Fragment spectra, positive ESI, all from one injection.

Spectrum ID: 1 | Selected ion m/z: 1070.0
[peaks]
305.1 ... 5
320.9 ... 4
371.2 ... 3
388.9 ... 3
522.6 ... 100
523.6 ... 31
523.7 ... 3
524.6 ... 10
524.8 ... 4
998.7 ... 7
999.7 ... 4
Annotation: Best ion formula, uncertain: C68H129N2O6+. Another ion of the same compound would help confirm this. Retention 670 s.

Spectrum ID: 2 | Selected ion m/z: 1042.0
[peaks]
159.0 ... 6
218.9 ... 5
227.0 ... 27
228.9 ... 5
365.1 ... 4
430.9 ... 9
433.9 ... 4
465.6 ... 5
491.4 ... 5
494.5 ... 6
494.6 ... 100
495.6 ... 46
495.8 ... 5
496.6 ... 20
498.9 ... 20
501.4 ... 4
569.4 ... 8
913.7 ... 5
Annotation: Best ion formula, uncertain: C66H125N2O6+. Another ion of the same compound would help confirm this. Confidence 0.69. Retention 670 s.

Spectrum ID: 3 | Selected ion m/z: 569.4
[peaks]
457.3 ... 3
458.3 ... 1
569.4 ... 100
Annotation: [M+Na]+ of C33H54O6; a weak lead is Tris(2-ethylhexyl)trimellitate, CCCCC(CC)COC(=O)c1ccc(C(=O)OCC(CC)CCCC)c(C(=O)OCC(CC)CCCC)c1 or something close to it. Confidence 0.51. Retention 690 s.
Chance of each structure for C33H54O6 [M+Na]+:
  0.16 trioctyl benzene-1,2,4-tricarboxylate, CCCCCCCCOC(=O)c1ccc(C(=O)OCCCCCCCC)c(C(=O)OCCCCCCCC)c1
  0.10 Tris(2-ethylhexyl)trimellitate, CCCCC(CC)COC(=O)c1ccc(C(=O)OCC(CC)CCCC)c(C(=O)OCC(CC)CCCC)c1
  0.05 trioctan-2-yl benzene-1,2,4-tricarboxylate, CCCCCCC(C)OC(=O)c1ccc(C(=O)OC(C)CCCCCC)c(C(=O)OC(C)CCCCCC)c1
  0.04 tris(6-methylheptyl) benzene-1,2,4-tricarboxylate, CC(C)CCCCCOC(=O)c1ccc(C(=O)OCCCCCC(C)C)c(C(=O)OCCCCCC(C)C)c1
  0.65 something else

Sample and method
Organism: Cyanobacteria
Mass spectrometer: maXis
Study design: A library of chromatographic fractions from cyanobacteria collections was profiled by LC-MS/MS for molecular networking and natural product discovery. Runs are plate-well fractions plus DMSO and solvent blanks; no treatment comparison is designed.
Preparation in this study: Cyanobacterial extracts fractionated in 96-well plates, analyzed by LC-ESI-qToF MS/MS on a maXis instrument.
This injection: method: LC-ESI-qToF MS/MS, maXis
Dataset: Cyanobacteria
